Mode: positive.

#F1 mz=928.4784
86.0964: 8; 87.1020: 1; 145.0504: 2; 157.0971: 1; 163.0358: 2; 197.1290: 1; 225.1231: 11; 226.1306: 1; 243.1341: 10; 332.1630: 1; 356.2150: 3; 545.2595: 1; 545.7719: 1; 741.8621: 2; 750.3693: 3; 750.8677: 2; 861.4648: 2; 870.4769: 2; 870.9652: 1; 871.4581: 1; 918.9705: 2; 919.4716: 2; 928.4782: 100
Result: By mass alone: 157.0971 C7H13N2O2+, 86.0964 C5H12N+. Formula: undetermined. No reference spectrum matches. Eluted at 4.9 min.

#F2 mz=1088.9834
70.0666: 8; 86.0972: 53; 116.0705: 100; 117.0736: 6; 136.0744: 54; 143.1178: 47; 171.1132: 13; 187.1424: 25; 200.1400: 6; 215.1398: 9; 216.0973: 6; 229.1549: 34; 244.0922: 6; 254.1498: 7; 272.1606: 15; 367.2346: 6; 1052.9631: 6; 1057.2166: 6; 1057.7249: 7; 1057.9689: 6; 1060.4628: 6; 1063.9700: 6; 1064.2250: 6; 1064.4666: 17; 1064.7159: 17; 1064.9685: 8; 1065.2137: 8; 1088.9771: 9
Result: By mass alone: 171.1132 C8H15N2O2+, 143.1178 C7H15N2O+, 116.0705 C5H10NO2+. Formula: undetermined. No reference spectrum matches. Eluted at 5.4 min.

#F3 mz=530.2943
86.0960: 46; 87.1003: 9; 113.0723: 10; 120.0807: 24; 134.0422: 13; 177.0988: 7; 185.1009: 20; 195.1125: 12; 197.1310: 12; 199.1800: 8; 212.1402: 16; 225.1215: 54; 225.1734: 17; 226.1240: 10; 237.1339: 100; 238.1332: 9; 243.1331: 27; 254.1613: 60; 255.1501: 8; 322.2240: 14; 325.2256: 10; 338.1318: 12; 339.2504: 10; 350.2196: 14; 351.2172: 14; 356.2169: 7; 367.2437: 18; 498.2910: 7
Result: By mass alone: 120.0807 C8H10N+, 86.0960 C5H12N+. Formula: undetermined. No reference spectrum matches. Eluted at 4.9 min.

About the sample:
Source given for the study: food metagenome
MS platform: maXis
Study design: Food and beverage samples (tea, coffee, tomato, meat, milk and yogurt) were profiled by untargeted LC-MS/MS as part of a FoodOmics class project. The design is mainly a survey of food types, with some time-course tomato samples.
Sample metadata: material: tomato; method: C18 reversed-phase UHPLC, maXis Impact, positive mode; extract: ethanol
Title: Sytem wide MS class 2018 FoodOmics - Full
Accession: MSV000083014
